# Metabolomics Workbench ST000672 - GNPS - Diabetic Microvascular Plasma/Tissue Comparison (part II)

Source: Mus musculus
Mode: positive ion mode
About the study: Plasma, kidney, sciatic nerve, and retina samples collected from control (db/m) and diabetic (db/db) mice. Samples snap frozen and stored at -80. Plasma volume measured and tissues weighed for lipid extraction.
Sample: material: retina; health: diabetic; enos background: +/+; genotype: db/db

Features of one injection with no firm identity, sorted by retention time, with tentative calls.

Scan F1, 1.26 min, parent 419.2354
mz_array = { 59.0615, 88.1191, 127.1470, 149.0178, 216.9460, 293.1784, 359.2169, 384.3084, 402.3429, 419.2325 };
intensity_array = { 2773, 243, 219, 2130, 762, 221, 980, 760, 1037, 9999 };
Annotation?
Precursor loses C2H4O2 to 359.2169. Small ions: 127.1470 C9H19+, 59.0615 C2H7N2+.

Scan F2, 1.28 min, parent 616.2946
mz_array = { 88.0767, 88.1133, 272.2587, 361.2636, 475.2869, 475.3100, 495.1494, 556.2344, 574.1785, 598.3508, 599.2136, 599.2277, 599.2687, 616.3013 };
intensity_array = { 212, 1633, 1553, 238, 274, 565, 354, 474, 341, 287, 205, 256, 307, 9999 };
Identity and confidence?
Precursor loses NH3 to 599.2687. Small ions: 88.0767 C4H10NO+.

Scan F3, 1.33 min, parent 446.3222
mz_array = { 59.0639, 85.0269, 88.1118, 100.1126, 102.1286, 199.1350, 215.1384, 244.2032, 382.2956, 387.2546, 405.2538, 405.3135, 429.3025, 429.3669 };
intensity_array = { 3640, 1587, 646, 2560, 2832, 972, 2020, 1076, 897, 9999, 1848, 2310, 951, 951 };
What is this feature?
Small ions: 102.1286 C6H16N+, 100.1126 C6H14N+, 88.1118 C5H14N+.

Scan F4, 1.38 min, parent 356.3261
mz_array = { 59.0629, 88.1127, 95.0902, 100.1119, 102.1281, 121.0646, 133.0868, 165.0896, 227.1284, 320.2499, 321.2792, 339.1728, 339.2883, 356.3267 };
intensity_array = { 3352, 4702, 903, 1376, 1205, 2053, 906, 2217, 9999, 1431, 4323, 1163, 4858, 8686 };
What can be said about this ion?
Small ions: 102.1281 C6H16N+, 100.1119 C6H14N+, 88.1127 C5H14N+.

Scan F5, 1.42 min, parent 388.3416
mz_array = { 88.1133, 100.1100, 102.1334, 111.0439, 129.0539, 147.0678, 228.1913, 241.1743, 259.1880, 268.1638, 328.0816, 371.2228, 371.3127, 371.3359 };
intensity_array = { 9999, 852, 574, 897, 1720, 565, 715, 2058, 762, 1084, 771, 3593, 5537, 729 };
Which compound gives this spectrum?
Ion formula probably C22H46NO4+. Class: Fatty Acyls. (p = 0.84).
Fragment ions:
- 111.0439 C6H7O2+
- 129.0539 C6H9O3+
- 371.3127 C22H43O4+

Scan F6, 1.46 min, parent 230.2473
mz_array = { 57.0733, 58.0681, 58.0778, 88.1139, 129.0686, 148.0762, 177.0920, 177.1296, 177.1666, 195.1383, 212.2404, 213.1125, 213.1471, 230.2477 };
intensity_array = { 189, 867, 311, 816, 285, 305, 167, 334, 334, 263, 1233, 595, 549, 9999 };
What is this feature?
Ion formula probably C14H32NO+.

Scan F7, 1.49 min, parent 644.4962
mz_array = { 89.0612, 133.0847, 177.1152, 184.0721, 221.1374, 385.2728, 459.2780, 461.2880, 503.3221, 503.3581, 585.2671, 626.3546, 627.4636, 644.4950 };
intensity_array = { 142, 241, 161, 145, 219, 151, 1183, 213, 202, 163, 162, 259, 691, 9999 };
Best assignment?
C32H70NO11+; most likely C32H66O11 as [M+NH4]+. No structure assigned. This scan alone may not settle the call. (p = 0.76).
Fragment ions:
- 133.0847 C6H13O3+
- 177.1152 C11H15NO+•
- 184.0721 C9H12O4+•
- 221.1374 C10H21O5+
- 459.2780 C20H43O11+
- 627.4636 C32H67O11+
- 644.4950 C32H70NO11+ (precursor)
Chance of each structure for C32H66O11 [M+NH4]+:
- CCCCCCCCCCCCOCCOCCOCCOCCOCCOCCOCCOCCOCCOCCO, p=0.25
- not listed, p=0.75

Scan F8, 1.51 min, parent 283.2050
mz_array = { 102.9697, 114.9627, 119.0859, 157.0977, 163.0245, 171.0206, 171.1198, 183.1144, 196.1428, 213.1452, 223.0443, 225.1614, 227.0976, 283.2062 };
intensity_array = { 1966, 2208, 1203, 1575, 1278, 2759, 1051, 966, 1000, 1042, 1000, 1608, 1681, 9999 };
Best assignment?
Ion formula probably C20H27O+.

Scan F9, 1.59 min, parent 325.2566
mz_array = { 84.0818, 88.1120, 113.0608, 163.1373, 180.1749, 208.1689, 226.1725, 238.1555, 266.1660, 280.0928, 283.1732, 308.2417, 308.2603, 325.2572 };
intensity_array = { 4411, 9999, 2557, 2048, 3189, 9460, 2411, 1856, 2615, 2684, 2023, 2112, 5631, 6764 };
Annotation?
Small ions: 113.0608 C6H9O2+, 88.1120 C5H14N+, 84.0818 C5H10N+. Often a marker: 84.0818 (lysine or pipecolate immonium); isomers are possible.

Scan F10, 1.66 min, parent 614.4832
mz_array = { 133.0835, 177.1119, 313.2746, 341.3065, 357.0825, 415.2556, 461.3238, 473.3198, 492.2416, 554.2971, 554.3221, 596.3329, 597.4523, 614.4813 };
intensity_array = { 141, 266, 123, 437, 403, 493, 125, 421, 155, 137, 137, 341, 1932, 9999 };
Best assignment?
Ion formula probably C31H68NO10+.

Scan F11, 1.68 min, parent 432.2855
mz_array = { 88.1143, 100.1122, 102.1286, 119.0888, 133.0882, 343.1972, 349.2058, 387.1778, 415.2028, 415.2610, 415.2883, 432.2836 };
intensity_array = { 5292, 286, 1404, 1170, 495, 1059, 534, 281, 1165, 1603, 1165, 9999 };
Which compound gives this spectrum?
Precursor loses NH3 to 415.2610. Small ions: 102.1286 C6H16N+, 100.1122 C6H14N+.

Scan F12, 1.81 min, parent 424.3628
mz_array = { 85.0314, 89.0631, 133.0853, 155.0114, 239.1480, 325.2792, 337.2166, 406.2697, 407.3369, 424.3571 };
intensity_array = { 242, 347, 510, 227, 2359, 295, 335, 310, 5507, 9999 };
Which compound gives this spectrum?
Precursor loses NH3 to 407.3369. Tentative formulas, best first: C26H50NOS+, score 0.12.

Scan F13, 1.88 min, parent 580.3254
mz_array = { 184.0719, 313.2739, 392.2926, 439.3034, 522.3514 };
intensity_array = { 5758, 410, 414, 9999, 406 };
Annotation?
Ion formula probably C27H51NO10P+. Class: Glycerophospholipids. (p = 0.89).
Fragment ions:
- 184.0719 C5H15NO4P+
- 313.2739 C19H37O3+
- 392.2926 C20H43NO4P+
- 439.3034 C25H43O6+

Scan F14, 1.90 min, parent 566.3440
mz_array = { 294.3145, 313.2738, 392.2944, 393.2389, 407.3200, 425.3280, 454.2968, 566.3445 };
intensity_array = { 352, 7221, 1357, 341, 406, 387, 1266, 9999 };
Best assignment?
Tentative formulas, best first: C29H48N3O8+, score 0.24.

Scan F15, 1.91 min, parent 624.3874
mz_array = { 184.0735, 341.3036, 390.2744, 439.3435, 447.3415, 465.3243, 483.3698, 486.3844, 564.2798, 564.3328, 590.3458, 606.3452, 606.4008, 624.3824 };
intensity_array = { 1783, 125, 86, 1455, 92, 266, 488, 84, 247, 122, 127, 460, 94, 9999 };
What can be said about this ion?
Ion formula probably C30H59NO10P+. (p = 0.63).
Fragment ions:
- 184.0735 C5H15NO4P+
- 341.3036 C21H41O3+
- 390.2744 C20H41NO4P+
- 439.3435 C26H47O5+
- 465.3243 C27H45O6+
- 483.3698 C28H51O6+
- 564.3328 C27H51NO9P+
- 590.3458 C29H53NO9P+
- 624.3824 C30H59NO10P+ (precursor)

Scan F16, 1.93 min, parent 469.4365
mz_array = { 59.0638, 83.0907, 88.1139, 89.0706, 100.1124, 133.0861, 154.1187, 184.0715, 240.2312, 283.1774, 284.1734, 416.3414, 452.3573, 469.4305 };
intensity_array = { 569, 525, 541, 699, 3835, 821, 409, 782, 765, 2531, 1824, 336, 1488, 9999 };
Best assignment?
Small ions: 100.1124 C6H14N+, 89.0706 C3H9N2O+.

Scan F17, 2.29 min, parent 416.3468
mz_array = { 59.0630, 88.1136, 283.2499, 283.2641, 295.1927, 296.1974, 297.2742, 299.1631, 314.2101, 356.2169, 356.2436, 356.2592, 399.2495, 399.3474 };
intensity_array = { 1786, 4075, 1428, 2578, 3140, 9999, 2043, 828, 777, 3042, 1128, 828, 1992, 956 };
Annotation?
Ion formula probably C25H47NNaO2+. Possibly formed in the source.

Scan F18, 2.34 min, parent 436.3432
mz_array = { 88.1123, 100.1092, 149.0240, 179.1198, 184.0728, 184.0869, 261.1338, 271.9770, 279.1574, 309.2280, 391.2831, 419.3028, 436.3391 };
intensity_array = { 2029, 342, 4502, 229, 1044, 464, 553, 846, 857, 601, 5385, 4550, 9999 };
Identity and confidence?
The ion is C26H46NO4+. Class: Benzene and substituted derivatives. This scan alone may not settle the call. (p = 0.95).
Fragment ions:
- 149.0240 C8H5O3+
- 184.0728 C9H12O4+•
- 279.1574 C16H23O4+
- 309.2280 C18H31NO3+•
- 391.2831 C24H39O4+
- 436.3391 C26H46NO4+ (precursor)

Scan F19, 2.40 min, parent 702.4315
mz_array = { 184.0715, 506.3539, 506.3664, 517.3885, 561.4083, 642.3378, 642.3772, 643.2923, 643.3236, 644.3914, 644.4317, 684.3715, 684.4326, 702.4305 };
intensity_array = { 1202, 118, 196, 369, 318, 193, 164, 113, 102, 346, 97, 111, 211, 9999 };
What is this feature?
Ion formula probably C36H65NO10P+.

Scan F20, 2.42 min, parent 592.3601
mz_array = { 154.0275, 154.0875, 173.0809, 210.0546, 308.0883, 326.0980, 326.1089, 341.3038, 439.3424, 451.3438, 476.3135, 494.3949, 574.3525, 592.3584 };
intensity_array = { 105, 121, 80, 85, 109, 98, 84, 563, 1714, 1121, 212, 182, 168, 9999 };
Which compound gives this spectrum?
Precursor loses C2H8NO4P to 451.3438. Tentative formulas, best first: C31H50N3O8+, score 0.09.

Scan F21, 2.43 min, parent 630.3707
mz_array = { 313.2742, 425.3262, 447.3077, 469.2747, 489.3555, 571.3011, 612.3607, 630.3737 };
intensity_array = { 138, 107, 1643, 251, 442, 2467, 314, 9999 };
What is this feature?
A weak lead: PC 22:1;O, C30H58NO9P, [M+Na]+. This ion alone may not settle the call. (p = 0.59).
Fragment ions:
- 313.2742 C19H37O3+
- 489.3555 C28H50NaO5+
- 571.3011 C27H49NaO9P+
- 612.3607 C30H56NNaO8P+
- 630.3737 C30H58NNaO9P+ (precursor)

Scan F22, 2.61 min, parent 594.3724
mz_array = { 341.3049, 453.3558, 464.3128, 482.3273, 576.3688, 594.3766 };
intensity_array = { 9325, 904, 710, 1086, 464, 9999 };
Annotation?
Ion formula probably C29H57NO9P+. (p = 0.53).
Fragment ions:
- 341.3049 C21H41O3+
- 453.3558 C27H49O5+
- 464.3128 C23H47NO6P+
- 482.3273 C23H49NO7P+
- 576.3688 C29H55NO8P+
- 594.3766 C29H57NO9P+ (precursor)

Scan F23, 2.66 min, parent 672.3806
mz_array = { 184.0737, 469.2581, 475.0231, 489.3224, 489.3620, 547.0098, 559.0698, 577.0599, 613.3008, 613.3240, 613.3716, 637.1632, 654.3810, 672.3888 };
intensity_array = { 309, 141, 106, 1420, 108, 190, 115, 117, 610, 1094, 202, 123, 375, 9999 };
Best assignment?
Probably PC 24:2;O2, C32H60NO10P, as [M+Na]+.

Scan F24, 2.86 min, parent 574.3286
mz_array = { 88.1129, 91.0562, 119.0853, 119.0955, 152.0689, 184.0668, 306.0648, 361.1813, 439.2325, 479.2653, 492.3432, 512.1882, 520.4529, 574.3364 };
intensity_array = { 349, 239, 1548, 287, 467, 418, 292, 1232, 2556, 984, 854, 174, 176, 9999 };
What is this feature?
Small ions: 119.0853 C9H11+, 88.1129 C5H14N+.

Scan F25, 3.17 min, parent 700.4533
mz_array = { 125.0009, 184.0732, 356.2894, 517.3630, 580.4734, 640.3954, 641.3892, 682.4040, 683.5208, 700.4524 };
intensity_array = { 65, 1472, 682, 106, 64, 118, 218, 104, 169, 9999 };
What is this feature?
Ion formula probably C37H67NO9P+. Class: Glycerophospholipids. (p = 0.81).
Fragment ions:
- 125.0009 C2H6O4P+
- 184.0732 C5H15NO4P+
- 517.3630 C28H54O6P+
- 640.3954 C34H59NO8P+
- 700.4524 C37H67NO9P+ (precursor)

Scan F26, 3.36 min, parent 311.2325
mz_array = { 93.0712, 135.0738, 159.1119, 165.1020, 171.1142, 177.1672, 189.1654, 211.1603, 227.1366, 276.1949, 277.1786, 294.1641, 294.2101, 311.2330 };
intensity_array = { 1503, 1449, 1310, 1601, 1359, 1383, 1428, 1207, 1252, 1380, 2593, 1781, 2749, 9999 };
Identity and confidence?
Precursor loses H2O + NH3 to 276.1949.

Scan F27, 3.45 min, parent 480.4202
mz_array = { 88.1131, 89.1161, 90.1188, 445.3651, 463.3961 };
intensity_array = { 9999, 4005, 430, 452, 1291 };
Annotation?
Precursor loses NH3 to 463.3961. Small ions: 88.1131 C5H14N+.

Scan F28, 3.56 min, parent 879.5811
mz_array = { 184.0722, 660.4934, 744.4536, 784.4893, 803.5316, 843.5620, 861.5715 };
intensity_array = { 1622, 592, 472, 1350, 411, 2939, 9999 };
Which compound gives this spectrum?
Precursor loses H2O to 861.5715, 2 H2O to 843.5620.

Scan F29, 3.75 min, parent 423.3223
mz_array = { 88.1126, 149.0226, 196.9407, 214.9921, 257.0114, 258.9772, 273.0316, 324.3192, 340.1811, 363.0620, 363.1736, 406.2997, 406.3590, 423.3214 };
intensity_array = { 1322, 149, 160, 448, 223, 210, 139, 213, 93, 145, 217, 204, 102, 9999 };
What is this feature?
Small ions: 88.1126 C5H14N+.
